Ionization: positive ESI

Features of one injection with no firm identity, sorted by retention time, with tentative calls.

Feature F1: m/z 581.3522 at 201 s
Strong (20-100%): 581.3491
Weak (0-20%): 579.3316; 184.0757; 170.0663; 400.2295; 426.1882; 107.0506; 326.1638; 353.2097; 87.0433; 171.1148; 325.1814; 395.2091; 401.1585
Fragments with one fitting formula: 87.0433 C4H7O2+. No confident formula. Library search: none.

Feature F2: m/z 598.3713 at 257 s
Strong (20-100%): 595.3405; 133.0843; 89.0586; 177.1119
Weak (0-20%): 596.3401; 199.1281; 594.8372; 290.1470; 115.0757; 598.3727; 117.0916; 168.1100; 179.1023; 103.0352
Fragments with one fitting formula: 115.0757 C6H11O2+. No confident formula. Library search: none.

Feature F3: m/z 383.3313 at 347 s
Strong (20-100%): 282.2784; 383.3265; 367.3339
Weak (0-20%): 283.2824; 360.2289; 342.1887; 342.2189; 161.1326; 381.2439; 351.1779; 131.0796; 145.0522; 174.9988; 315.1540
Fragments with one fitting formula: 161.1326 C12H17+. No confident formula. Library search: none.

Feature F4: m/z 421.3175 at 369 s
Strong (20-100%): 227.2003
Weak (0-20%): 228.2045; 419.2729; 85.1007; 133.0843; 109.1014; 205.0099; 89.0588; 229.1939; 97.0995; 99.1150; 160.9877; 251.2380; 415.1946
Fragments with one fitting formula: 85.1007 C6H13+. Ranked ion formulas (unconfirmed): C23H41N4O3+ (score 0.19, explains 53%); C22H45O7+ (score 0.10, explains 45%). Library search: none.

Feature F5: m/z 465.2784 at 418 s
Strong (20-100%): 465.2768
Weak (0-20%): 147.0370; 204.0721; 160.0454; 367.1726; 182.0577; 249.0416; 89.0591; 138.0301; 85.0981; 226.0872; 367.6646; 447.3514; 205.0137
Fragments with one fitting formula: 89.0591 C4H9O2+. No confident formula. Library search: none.

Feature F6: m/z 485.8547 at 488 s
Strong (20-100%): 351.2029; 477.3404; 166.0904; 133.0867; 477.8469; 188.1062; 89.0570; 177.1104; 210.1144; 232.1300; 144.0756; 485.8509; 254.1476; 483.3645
No confident formula. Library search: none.
